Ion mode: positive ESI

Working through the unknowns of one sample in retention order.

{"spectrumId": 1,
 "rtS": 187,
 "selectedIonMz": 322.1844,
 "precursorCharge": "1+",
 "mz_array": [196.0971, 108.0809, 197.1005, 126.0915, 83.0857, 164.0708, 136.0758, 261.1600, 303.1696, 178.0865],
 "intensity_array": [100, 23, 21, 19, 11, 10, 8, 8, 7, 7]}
Best ion formula, uncertain: C17H25N2O4+. The selected precursor is its M+1 isotope peak.

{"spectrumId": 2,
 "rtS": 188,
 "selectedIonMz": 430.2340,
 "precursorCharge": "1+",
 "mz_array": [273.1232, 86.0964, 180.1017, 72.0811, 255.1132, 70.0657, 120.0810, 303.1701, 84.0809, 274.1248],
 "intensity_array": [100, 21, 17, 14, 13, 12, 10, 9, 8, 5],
 "ann": ["C15H17N2O3+", "C5H12N+", "C10H14NO2+", "C4H10N+", "C15H15N2O2+", "C4H8N+", "C8H10N+", "C17H23N2O3+", "C5H10N+", ""]}
Best ion formula, uncertain: C23H32N3O5+. Another ion of the same compound would help confirm this.

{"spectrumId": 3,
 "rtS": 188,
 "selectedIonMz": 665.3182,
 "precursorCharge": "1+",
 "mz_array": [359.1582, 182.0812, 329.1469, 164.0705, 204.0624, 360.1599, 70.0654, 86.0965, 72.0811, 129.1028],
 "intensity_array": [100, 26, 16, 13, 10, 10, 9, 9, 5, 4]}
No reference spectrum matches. Formula: undetermined. Small ions: 86.0965 C5H12N+, 70.0654 C4H8N+.

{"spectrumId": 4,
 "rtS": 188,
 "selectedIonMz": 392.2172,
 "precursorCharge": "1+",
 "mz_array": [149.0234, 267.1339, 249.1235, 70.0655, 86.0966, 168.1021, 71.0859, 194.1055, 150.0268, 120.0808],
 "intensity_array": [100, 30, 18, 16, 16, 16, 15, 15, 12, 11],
 "ann": ["C8H5O3+", "C13H19N2O4+", "C13H17N2O3+", "C4H8N+", "C5H12N+", "C9H14NO2+", "C5H11+", "C10H14N2O2+•", "", "C8H10N+"]}
Best ion formula, uncertain: C20H30N3O5+.

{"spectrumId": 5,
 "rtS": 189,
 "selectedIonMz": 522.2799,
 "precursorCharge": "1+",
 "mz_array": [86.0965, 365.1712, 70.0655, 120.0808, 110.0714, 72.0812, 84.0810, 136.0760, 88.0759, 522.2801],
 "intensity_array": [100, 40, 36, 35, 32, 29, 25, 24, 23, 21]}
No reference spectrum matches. Tentative formulas, best first: C26H40N3O8+ 0.10. Small ions: 136.0760 C8H10NO+, 120.0808 C8H10N+, 110.0714 C5H8N3+, 88.0759 C4H10NO+, 86.0965 C5H12N+, 84.0810 C5H10N+, 72.0812 C4H10N+, 70.0655 C4H8N+. Possible markers: 136.0760 (tyrosine immonium), 120.0808 (phenylalanine immonium), 110.0714 (histidine immonium).

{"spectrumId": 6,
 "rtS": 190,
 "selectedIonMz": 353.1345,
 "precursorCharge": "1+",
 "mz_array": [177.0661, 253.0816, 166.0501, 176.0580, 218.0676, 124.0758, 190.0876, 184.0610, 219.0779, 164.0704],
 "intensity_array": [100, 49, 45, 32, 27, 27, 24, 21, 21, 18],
 "ann": ["C9H9N2O2+", "C11H13N2O5+", "C8H8NO3+", "C9H8N2O2+•", "", "C7H10NO+", "", "C8H10NO4+", "", "C9H10NO2+"]}
Best ion formula, uncertain: C16H21N2O7+. The call may need more than this one scan.
Candidates for C16H20N2O7 [M+H]+, with the chance of each: 0.41 cotinine-glucuronide, CN1C(=O)CCC1c1ccc[n+](C2OC(C(=O)[O-])C(O)C(O)C2O)c1; 0.59 something else

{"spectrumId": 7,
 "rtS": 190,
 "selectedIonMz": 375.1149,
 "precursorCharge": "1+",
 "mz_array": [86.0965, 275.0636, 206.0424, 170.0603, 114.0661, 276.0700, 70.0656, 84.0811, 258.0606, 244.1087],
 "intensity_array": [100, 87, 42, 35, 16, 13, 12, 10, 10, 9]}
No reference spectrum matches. Tentative formulas, best first: C13H19N4O9+ 0.25. Small ions: 114.0661 C4H8N3O+, 86.0965 C5H12N+, 84.0811 C5H10N+, 70.0656 C4H8N+. Possible markers: 86.0965 (leucine or isoleucine immonium).

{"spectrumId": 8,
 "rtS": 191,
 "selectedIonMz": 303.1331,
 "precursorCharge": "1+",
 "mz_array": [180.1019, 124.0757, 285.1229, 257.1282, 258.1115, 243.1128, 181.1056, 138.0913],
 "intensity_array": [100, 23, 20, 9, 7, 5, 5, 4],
 "ann": ["C10H14NO2+", "C7H10NO+", "C16H17N2O3+ loss of H2O", "C15H17N2O2+ loss of CH2O2", "C15H16NO3+ loss of CH3NO", "C14H15N2O2+ loss of C2H4O2", "", ""]}
Ion C16H19N2O4+, likely [M+H]+ of C16H18N2O4; structure open.
Candidates for C16H18N2O4 [M+H]+, with the chance of each: 0.17 C=CC1=C(C)C(=CC2=C(C)C(CCC(=O)O)C(=O)N2)NC1=O; 0.83 something else
